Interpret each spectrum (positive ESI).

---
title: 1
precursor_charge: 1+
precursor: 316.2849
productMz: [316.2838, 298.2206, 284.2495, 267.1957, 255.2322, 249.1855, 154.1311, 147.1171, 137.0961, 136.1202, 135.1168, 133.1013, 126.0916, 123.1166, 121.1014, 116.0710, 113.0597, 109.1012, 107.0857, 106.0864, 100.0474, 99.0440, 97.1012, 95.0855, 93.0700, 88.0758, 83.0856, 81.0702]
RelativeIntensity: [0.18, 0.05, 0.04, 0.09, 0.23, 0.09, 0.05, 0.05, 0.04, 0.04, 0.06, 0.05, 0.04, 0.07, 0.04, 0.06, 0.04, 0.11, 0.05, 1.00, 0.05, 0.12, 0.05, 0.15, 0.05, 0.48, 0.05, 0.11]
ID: C18H38NO3+; most likely C18H37NO3 as [M+H]+. No structure assigned. Elutes at 628 s.
Possible structures for C18H37NO3 [M+H]+ (probability): 42% N,N-bis(2-hydroxyethyl)tetradecanamide, CCCCCCCCCCCCCC(=O)N(CCO)CCO; 58% other
Peak formulas, by exact mass: m/z 81.0702 C6H9+; m/z 83.0856 C6H11+; m/z 88.0758 C4H10NO+; m/z 93.0700 C7H9+; m/z 95.0855 C7H11+; m/z 97.1012 C7H13+; m/z 99.0440 C5H7O2+; m/z 106.0864 C4H12NO2+; m/z 107.0857 C8H11+; m/z 109.1012 C8H13+; m/z 113.0597 C6H9O2+; m/z 116.0710 C5H10NO2+; m/z 123.1166 C9H15+; m/z 126.0916 C7H12NO+; m/z 133.1013 C10H13+; m/z 135.1168 C10H15+; m/z 147.1171 C11H15+; m/z 255.2322 C16H31O2+ loss of C2H7NO; m/z 316.2838 precursor

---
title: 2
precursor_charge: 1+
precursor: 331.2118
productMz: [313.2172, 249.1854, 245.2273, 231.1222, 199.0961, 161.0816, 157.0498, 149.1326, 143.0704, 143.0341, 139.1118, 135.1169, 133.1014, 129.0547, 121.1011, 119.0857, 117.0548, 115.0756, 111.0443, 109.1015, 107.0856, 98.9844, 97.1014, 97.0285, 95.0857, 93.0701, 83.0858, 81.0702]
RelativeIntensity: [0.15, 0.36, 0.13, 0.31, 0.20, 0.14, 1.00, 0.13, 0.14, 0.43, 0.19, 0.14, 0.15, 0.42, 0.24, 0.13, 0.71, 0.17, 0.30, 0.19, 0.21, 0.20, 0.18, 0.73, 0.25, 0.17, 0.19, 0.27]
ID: C17H31O6+; most likely C17H30O6 as [M+H]+. No structure assigned. Elutes at 617 s.
Peak formulas, by exact mass: m/z 81.0702 C6H9+; m/z 83.0858 C6H11+; m/z 93.0701 C7H9+; m/z 95.0857 C7H11+; m/z 97.0285 C5H5O2+; m/z 97.1014 C7H13+; m/z 107.0856 C8H11+; m/z 109.1015 C8H13+; m/z 111.0443 C6H7O2+; m/z 115.0756 C6H11O2+; m/z 117.0548 C5H9O3+; m/z 119.0857 C9H11+; m/z 121.1011 C9H13+; m/z 129.0547 C6H9O3+; m/z 133.1014 C10H13+; m/z 135.1169 C10H15+; m/z 139.1118 C9H15O+; m/z 143.0341 C6H7O4+; m/z 143.0704 C7H11O3+; m/z 149.1326 C11H17+; m/z 157.0498 C7H9O4+; m/z 161.0816 C7H13O4+; m/z 199.0961 C10H15O4+; m/z 231.1222 C11H19O5+; m/z 249.1854 C16H25O2+ loss of CH6O4

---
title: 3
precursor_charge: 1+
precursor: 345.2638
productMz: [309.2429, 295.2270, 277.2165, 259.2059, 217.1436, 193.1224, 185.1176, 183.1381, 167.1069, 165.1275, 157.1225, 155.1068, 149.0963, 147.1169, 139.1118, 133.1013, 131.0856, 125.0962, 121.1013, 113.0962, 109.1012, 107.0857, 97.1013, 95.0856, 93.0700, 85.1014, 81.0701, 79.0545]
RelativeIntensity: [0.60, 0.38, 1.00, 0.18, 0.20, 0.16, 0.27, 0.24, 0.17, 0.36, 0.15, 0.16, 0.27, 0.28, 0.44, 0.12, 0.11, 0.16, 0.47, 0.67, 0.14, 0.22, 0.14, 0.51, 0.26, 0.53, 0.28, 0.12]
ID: A weak lead: FA 18:1;O3 methyl ester, C19H36O5, [M+H]+. Elutes at 610 s.
Peak formulas, by exact mass: m/z 79.0545 C6H7+; m/z 81.0701 C6H9+; m/z 85.1014 C6H13+; m/z 93.0700 C7H9+; m/z 95.0856 C7H11+; m/z 97.1013 C7H13+; m/z 107.0857 C8H11+; m/z 109.1012 C8H13+; m/z 113.0962 C7H13O+; m/z 121.1013 C9H13+; m/z 125.0962 C8H13O+; m/z 131.0856 C10H11+; m/z 133.1013 C10H13+; m/z 139.1118 C9H15O+; m/z 147.1169 C11H15+; m/z 149.0963 C10H13O+; m/z 155.1068 C9H15O2+; m/z 157.1225 C9H17O2+; m/z 165.1275 C11H17O+; m/z 167.1069 C10H15O2+; m/z 183.1381 C11H19O2+; m/z 185.1176 C10H17O3+; m/z 217.1436 C11H21O4+; m/z 259.2059 C18H27O+ loss of CH10O4; m/z 277.2165 C18H29O2+ loss of CH8O3; m/z 295.2270 C18H31O3+ loss of CH6O2; m/z 309.2429 C19H33O3+ loss of 2 H2O

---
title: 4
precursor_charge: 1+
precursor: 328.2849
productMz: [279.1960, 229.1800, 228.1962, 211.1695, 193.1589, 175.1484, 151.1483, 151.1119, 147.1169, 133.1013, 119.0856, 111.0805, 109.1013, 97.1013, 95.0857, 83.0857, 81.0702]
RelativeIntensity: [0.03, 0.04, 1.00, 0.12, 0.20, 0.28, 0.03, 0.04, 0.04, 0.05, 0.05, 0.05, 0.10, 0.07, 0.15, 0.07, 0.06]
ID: Ion formula C19H38NO3+; adduct and structure open. A better scan would help confirm this. Elutes at 620 s.
Peak formulas, by exact mass: m/z 81.0702 C6H9+; m/z 83.0857 C6H11+; m/z 95.0857 C7H11+; m/z 97.1013 C7H13+; m/z 109.1013 C8H13+; m/z 111.0805 C7H11O+; m/z 119.0856 C9H11+; m/z 133.1013 C10H13+; m/z 151.1119 C10H15O+; m/z 175.1484 C13H19+; m/z 211.1695 C13H23O2+; m/z 228.1962 C13H26NO2+

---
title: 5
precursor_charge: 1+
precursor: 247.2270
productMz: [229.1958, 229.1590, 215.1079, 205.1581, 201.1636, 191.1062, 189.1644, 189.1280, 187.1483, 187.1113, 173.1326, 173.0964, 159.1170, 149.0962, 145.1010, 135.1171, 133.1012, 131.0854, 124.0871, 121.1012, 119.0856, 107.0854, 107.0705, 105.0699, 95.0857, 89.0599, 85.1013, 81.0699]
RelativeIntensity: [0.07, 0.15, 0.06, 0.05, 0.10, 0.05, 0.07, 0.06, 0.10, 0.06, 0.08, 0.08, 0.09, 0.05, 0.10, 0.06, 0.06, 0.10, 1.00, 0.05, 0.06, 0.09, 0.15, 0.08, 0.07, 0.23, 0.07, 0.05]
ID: C14H31O3+; most likely C14H30O3 as [M+H]+. No structure assigned. Elutes at 629 s.

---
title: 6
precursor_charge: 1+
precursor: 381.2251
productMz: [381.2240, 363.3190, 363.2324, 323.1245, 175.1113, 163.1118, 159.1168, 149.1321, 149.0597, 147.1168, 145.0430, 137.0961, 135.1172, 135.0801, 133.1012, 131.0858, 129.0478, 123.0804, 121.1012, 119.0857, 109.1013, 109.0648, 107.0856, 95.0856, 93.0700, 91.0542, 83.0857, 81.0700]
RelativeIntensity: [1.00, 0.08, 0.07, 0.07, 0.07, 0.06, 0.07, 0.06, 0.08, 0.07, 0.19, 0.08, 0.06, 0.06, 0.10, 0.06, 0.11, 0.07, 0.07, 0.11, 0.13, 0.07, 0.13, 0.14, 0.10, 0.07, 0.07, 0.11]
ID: C19H34NaO6+; most likely C19H34O6 as [M+Na]+. No structure assigned. Another ion of the same compound would help confirm this. Elutes at 618 s.
Peak formulas, by exact mass: m/z 81.0700 C6H9+; m/z 83.0857 C6H11+; m/z 91.0542 C7H7+; m/z 93.0700 C7H9+; m/z 95.0856 C7H11+; m/z 107.0856 C8H11+; m/z 109.0648 C7H9O+; m/z 109.1013 C8H13+; m/z 119.0857 C9H11+; m/z 121.1012 C9H13+; m/z 123.0804 C8H11O+; m/z 131.0858 C10H11+; m/z 133.1012 C10H13+; m/z 135.0801 C9H11O+; m/z 135.1172 C10H15+; m/z 137.0961 C9H13O+; m/z 147.1168 C11H15+; m/z 149.0597 C9H9O2+; m/z 149.1321 C11H17+; m/z 159.1168 C12H15+; m/z 163.1118 C11H15O+; m/z 175.1113 C12H15O+; m/z 381.2240 precursor

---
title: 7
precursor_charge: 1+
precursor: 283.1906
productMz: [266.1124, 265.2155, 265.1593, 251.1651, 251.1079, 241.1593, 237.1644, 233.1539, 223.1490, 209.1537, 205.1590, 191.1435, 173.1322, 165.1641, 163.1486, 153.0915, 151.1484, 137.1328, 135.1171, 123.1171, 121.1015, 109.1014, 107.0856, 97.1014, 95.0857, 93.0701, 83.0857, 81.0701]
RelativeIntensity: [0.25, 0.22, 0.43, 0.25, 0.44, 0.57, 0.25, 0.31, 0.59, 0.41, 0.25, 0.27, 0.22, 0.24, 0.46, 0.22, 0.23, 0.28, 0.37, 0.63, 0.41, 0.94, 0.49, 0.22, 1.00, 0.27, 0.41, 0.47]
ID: C16H27O4+; most likely C16H26O4 as [M+H]+. No structure assigned. Elutes at 617 s.
Peak formulas, by exact mass: m/z 81.0701 C6H9+; m/z 83.0857 C6H11+; m/z 93.0701 C7H9+; m/z 95.0857 C7H11+; m/z 97.1014 C7H13+; m/z 107.0856 C8H11+; m/z 109.1014 C8H13+; m/z 121.1015 C9H13+; m/z 123.1171 C9H15+; m/z 135.1171 C10H15+; m/z 137.1328 C10H17+; m/z 151.1484 C11H19+; m/z 153.0915 C9H13O2+; m/z 163.1486 C12H19+; m/z 165.1641 C12H21+; m/z 173.1322 C13H17+; m/z 191.1435 C13H19O+ loss of C3H8O3; m/z 205.1590 C14H21O+ loss of C2H6O3; m/z 209.1537 C13H21O2+ loss of C3H6O2; m/z 233.1539 C15H21O2+ loss of CH6O2; m/z 251.1651 C15H23O3+ loss of CH4O

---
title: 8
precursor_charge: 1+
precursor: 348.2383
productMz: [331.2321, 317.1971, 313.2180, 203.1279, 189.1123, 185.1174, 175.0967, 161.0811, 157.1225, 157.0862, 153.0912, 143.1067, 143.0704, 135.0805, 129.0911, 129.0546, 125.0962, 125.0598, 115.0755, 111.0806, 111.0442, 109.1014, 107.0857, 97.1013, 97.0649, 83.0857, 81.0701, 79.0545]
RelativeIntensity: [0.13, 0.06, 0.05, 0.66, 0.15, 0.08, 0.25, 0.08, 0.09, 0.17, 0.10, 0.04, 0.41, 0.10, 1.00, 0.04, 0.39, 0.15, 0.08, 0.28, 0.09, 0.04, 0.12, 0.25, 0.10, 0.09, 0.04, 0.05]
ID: C17H34NO6+; most likely C17H30O6 as [M+NH4]+. No structure assigned. Elutes at 613 s.
Peak formulas, by exact mass: m/z 79.0545 C6H7+; m/z 81.0701 C6H9+; m/z 83.0857 C6H11+; m/z 97.0649 C6H9O+; m/z 97.1013 C7H13+; m/z 107.0857 C8H11+; m/z 111.0442 C6H7O2+; m/z 111.0806 C7H11O+; m/z 115.0755 C6H11O2+; m/z 125.0598 C7H9O2+; m/z 125.0962 C8H13O+; m/z 129.0546 C6H9O3+; m/z 129.0911 C7H13O2+; m/z 135.0805 C9H11O+; m/z 143.0704 C7H11O3+; m/z 143.1067 C8H15O2+; m/z 153.0912 C9H13O2+; m/z 157.0862 C8H13O3+; m/z 157.1225 C9H17O2+; m/z 161.0811 C7H13O4+; m/z 175.0967 C8H15O4+; m/z 185.1174 C10H17O3+; m/z 189.1123 C9H17O4+; m/z 203.1279 C10H19O4+; m/z 317.1971 C16H29O6+ loss of CH5N

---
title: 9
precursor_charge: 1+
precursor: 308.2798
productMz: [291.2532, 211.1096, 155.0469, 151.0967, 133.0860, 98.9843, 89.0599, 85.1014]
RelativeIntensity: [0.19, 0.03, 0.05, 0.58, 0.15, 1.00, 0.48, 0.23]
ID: C16H38NO4+; most likely C16H34O4 as [M+NH4]+. No structure assigned. Class: Organooxygen compounds. Elutes at 616 s.
Possible structures for C16H34O4 [M+NH4]+ (probability): 18% 2-[2-(2-decoxyethoxy)ethoxy]ethanol, CCCCCCCCCCOCCOCCOCCO; 8% 2-[2-[2-(8-methylnonoxy)ethoxy]ethoxy]ethanol, CC(C)CCCCCCCOCCOCCOCCO; 4% 2-[2-[2-(2-methylnonoxy)ethoxy]ethoxy]ethanol, CCCCCCCC(C)COCCOCCOCCO; 3% 2-[2-[2-(3-methylnonoxy)ethoxy]ethoxy]ethanol, CCCCCCC(C)CCOCCOCCOCCO; 67% other
Peak formulas, by exact mass: m/z 85.1014 C6H13+; m/z 151.0967 C6H15O4+; m/z 291.2532 C16H35O4+ loss of NH3

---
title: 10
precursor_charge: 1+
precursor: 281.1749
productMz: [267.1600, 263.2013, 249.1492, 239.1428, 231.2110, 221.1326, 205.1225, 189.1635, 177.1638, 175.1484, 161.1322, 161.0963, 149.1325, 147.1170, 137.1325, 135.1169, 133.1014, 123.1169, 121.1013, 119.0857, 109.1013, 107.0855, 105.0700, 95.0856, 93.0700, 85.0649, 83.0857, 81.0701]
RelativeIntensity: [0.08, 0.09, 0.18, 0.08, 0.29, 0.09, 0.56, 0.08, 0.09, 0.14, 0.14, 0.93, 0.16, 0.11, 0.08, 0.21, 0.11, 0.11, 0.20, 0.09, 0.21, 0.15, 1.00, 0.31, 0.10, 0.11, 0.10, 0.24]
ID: C16H25O4+; most likely C16H24O4 as [M+H]+. No structure assigned. Elutes at 611 s.
Peak formulas, by exact mass: m/z 81.0701 C6H9+; m/z 83.0857 C6H11+; m/z 85.0649 C5H9O+; m/z 93.0700 C7H9+; m/z 95.0856 C7H11+; m/z 105.0700 C8H9+; m/z 107.0855 C8H11+; m/z 109.1013 C8H13+; m/z 119.0857 C9H11+; m/z 121.1013 C9H13+; m/z 123.1169 C9H15+; m/z 133.1014 C10H13+; m/z 135.1169 C10H15+; m/z 137.1325 C10H17+; m/z 147.1170 C11H15+; m/z 149.1325 C11H17+; m/z 161.0963 C11H13O+; m/z 161.1322 C12H17+; m/z 175.1484 C13H19+; m/z 177.1638 C13H21+; m/z 189.1635 C14H21+ loss of C2H4O4; m/z 205.1225 C13H17O2+ loss of C3H8O2; m/z 249.1492 C15H21O3+ loss of CH4O; m/z 267.1600 C15H23O4+ loss of CH2

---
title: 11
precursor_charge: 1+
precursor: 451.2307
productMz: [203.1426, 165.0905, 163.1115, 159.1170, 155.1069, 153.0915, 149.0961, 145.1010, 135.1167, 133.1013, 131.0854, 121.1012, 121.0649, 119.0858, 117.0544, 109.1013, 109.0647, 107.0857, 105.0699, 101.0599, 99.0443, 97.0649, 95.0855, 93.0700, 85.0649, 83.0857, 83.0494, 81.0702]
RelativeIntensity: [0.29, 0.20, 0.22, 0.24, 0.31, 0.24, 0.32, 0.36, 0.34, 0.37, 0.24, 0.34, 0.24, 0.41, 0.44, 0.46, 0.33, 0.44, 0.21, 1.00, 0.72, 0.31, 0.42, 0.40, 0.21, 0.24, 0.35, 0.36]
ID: By mass alone: 163.1115 C11H15O+, 159.1170 C12H15+, 155.1069 C9H15O2+, 153.0915 C9H13O2+, 149.0961 C10H13O+, 145.1010 C11H13+, 135.1167 C10H15+, 133.1013 C10H13+, 131.0854 C10H11+, 121.1012 C9H13+, 121.0649 C8H9O+, 119.0858 C9H11+, 117.0544 C5H9O3+, 109.1013 C8H13+, 109.0647 C7H9O+, 107.0857 C8H11+, 105.0699 C8H9+, 101.0599 C5H9O2+, 99.0443 C5H7O2+, 97.0649 C6H9O+, 95.0855 C7H11+, 93.0700 C7H9+, 85.0649 C5H9O+, 83.0857 C6H11+, 83.0494 C5H7O+, 81.0702 C6H9+. Candidate ion formulas, none certain: C22H36NaO8+ (96% of fragment height). Elutes at 621 s.

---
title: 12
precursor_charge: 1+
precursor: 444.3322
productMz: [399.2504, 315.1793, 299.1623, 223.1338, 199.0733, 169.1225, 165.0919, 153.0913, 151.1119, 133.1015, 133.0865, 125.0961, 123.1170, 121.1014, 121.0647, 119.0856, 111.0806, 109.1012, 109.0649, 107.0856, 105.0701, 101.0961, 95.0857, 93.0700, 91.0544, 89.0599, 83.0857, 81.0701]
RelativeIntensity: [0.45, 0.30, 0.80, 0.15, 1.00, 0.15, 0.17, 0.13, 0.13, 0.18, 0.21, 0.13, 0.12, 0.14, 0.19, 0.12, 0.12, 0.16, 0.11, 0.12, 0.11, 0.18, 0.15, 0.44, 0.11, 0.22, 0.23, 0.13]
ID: Ion formula C24H46NO6+; adduct and structure open. Elutes at 631 s.
Peak formulas, by exact mass: m/z 81.0701 C6H9+; m/z 83.0857 C6H11+; m/z 91.0544 C7H7+; m/z 93.0700 C7H9+; m/z 95.0857 C7H11+; m/z 101.0961 C6H13O+; m/z 105.0701 C8H9+; m/z 107.0856 C8H11+; m/z 109.0649 C7H9O+; m/z 109.1012 C8H13+; m/z 111.0806 C7H11O+; m/z 119.0856 C9H11+; m/z 121.0647 C8H9O+; m/z 121.1014 C9H13+; m/z 123.1170 C9H15+; m/z 125.0961 C8H13O+; m/z 133.1015 C10H13+; m/z 151.1119 C10H15O+; m/z 153.0913 C9H13O2+; m/z 165.0919 C10H13O2+; m/z 169.1225 C10H17O2+; m/z 223.1338 C13H19O3+

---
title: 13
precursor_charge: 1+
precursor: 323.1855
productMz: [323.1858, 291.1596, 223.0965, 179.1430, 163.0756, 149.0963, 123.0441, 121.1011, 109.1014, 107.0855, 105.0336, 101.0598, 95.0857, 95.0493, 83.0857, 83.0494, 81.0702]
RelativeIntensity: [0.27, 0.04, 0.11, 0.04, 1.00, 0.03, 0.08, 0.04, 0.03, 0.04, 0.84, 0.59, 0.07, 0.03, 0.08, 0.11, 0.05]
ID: C18H27O5+; most likely C18H26O5 as [M+H]+. No structure assigned. Elutes at 610 s.
Peak formulas, by exact mass: m/z 81.0702 C6H9+; m/z 83.0494 C5H7O+; m/z 83.0857 C6H11+; m/z 95.0857 C7H11+; m/z 101.0598 C5H9O2+; m/z 105.0336 C7H5O+; m/z 123.0441 C7H7O2+; m/z 163.0756 C10H11O2+; m/z 223.0965 C12H15O4+; m/z 323.1858 precursor

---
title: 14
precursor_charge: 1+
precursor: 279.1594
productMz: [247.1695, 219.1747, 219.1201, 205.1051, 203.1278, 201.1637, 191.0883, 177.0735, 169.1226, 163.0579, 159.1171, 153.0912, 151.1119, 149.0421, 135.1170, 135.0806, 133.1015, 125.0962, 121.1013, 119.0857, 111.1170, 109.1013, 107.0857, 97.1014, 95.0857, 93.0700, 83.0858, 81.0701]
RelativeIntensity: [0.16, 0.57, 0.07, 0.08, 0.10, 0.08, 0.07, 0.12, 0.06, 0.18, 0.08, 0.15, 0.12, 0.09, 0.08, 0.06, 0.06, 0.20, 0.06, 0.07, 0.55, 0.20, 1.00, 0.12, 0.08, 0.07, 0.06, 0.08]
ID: [M+H]+ of C16H22O4; a weak lead is 1-O-methyl 9-O-phenyl nonanedioate, COC(=O)CCCCCCCC(=O)Oc1ccccc1 or something close to it. Elutes at 621 s.
Possible structures for C16H22O4 [M+H]+ (probability): 30% 1-O-methyl 9-O-phenyl nonanedioate, COC(=O)CCCCCCCC(=O)Oc1ccccc1; 70% other
Peak formulas, by exact mass: m/z 81.0701 C6H9+; m/z 83.0858 C6H11+; m/z 93.0700 C7H9+; m/z 95.0857 C7H11+; m/z 97.1014 C7H13+; m/z 107.0857 C8H11+; m/z 109.1013 C8H13+; m/z 111.1170 C8H15+; m/z 119.0857 C9H11+; m/z 121.1013 C9H13+; m/z 125.0962 C8H13O+; m/z 133.1015 C10H13+; m/z 135.0806 C9H11O+; m/z 135.1170 C10H15+; m/z 151.1119 C10H15O+; m/z 153.0912 C9H13O2+; m/z 159.1171 C12H15+; m/z 169.1226 C10H17O2+; m/z 201.1637 C15H21+ loss of CH2O4; m/z 203.1278 C10H19O4+ loss of C6H4

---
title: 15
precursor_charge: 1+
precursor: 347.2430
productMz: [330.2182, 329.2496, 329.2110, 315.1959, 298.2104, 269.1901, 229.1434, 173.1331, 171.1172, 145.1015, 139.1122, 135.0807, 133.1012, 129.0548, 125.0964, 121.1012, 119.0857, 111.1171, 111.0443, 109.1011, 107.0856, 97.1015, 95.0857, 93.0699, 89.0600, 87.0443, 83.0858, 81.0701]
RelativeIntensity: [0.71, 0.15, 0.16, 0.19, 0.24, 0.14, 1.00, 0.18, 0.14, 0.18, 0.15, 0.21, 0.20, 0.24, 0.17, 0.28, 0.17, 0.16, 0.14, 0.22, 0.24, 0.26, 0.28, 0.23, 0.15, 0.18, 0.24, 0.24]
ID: C18H35O6+; most likely C18H34O6 as [M+H]+. No structure assigned. Class: Fatty Acyls. A better scan would help confirm this. Elutes at 624 s.
Possible structures for C18H34O6 [M+H]+ (probability): 22% 6-O-[2-(2-hydroxyethoxy)ethyl] 1-O-octyl hexanedioate, CCCCCCCCOC(=O)CCCCC(=O)OCCOCCO; 78% other
Peak formulas, by exact mass: m/z 81.0701 C6H9+; m/z 83.0858 C6H11+; m/z 87.0443 C4H7O2+; m/z 89.0600 C4H9O2+; m/z 93.0699 C7H9+; m/z 95.0857 C7H11+; m/z 97.1015 C7H13+; m/z 107.0856 C8H11+; m/z 109.1011 C8H13+; m/z 111.0443 C6H7O2+; m/z 111.1171 C8H15+; m/z 119.0857 C9H11+; m/z 121.1012 C9H13+; m/z 125.0964 C8H13O+; m/z 129.0548 C6H9O3+; m/z 133.1012 C10H13+; m/z 135.0807 C9H11O+; m/z 139.1122 C9H15O+; m/z 145.1015 C11H13+; m/z 171.1172 C13H15+; m/z 173.1331 C13H17+; m/z 229.1434 C12H21O4+

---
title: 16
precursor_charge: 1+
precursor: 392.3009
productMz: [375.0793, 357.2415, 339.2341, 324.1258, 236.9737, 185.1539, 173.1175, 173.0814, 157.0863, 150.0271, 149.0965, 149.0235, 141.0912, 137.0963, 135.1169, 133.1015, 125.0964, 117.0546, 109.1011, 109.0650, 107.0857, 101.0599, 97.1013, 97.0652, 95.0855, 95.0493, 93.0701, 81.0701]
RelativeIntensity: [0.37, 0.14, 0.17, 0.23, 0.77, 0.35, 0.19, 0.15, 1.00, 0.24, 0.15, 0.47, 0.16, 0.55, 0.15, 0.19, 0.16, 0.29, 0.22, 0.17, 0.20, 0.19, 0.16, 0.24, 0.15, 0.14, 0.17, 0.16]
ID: C20H42NO6+; most likely C20H38O6 as [M+NH4]+. No structure assigned. A better scan would help confirm this. Elutes at 612 s.
Peak formulas, by exact mass: m/z 81.0701 C6H9+; m/z 93.0701 C7H9+; m/z 95.0493 C6H7O+; m/z 95.0855 C7H11+; m/z 97.0652 C6H9O+; m/z 97.1013 C7H13+; m/z 101.0599 C5H9O2+; m/z 107.0857 C8H11+; m/z 109.0650 C7H9O+; m/z 109.1011 C8H13+; m/z 117.0546 C5H9O3+; m/z 125.0964 C8H13O+; m/z 133.1015 C10H13+; m/z 135.1169 C10H15+; m/z 137.0963 C9H13O+; m/z 141.0912 C8H13O2+; m/z 149.0965 C10H13O+; m/z 157.0863 C8H13O3+; m/z 173.0814 C8H13O4+; m/z 173.1175 C9H17O3+; m/z 185.1539 C11H21O2+

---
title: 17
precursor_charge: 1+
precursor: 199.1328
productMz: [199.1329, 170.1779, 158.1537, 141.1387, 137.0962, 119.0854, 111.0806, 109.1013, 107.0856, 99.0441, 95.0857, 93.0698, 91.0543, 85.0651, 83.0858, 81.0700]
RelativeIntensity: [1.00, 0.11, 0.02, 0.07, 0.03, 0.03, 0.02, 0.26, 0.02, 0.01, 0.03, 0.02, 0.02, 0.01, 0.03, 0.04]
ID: Best ion formula, uncertain: C11H19O3+. Elutes at 623 s.
Peak formulas, by exact mass: m/z 81.0700 C6H9+; m/z 83.0858 C6H11+; m/z 85.0651 C5H9O+; m/z 91.0543 C7H7+; m/z 93.0698 C7H9+; m/z 95.0857 C7H11+; m/z 99.0441 C5H7O2+; m/z 107.0856 C8H11+ loss of C3H8O3; m/z 109.1013 C8H13+ loss of C3H6O3; m/z 111.0806 C7H11O+ loss of C4H8O2; m/z 119.0854 C9H11+ loss of C2H8O3; m/z 137.0962 C9H13O+ loss of C2H6O2; m/z 199.1329 precursor

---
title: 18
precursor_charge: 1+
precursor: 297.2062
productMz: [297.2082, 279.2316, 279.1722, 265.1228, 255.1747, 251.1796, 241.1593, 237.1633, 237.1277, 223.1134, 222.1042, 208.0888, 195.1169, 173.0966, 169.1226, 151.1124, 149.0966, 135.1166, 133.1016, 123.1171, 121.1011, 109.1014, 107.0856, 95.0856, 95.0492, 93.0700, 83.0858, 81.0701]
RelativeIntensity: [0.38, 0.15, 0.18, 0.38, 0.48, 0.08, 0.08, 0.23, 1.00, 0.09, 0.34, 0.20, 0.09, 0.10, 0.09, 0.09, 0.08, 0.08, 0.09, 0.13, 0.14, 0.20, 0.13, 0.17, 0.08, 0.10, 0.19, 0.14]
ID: Ion formula C17H29O4+; adduct and structure open. A better scan would help confirm this. Some main peaks are unassigned, so the spectrum may be mixed. Elutes at 625 s.

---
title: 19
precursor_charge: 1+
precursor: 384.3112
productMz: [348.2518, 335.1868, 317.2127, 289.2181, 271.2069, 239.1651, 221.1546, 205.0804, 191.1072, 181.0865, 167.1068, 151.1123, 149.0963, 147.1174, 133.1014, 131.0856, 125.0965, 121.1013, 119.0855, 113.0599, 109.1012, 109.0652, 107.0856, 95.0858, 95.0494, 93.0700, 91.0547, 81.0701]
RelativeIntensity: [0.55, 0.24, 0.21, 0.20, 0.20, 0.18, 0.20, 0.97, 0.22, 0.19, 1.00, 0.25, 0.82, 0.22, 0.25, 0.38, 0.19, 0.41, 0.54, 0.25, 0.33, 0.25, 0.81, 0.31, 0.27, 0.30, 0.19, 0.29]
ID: Best ion formula, uncertain: C22H42NO4+. Elutes at 615 s.
Peak formulas, by exact mass: m/z 81.0701 C6H9+; m/z 91.0547 C7H7+; m/z 93.0700 C7H9+; m/z 95.0494 C6H7O+; m/z 95.0858 C7H11+; m/z 107.0856 C8H11+; m/z 109.0652 C7H9O+; m/z 109.1012 C8H13+; m/z 113.0599 C6H9O2+; m/z 119.0855 C9H11+; m/z 121.1013 C9H13+; m/z 125.0965 C8H13O+; m/z 131.0856 C10H11+; m/z 133.1014 C10H13+; m/z 147.1174 C11H15+; m/z 149.0963 C10H13O+; m/z 151.1123 C10H15O+; m/z 167.1068 C10H15O2+; m/z 181.0865 C10H13O3+; m/z 191.1072 C12H15O2+; m/z 239.1651 C14H23O3+; m/z 271.2069 C19H27O+

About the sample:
Source given for the study: environmental samples
Mass spectrometer: Q Exactive
Setting: coral reef
Material: reef water dissolved organic matter
Study: Moorea2021 Diel PearlJam Recharge
Keywords: Coral reefs, DOM
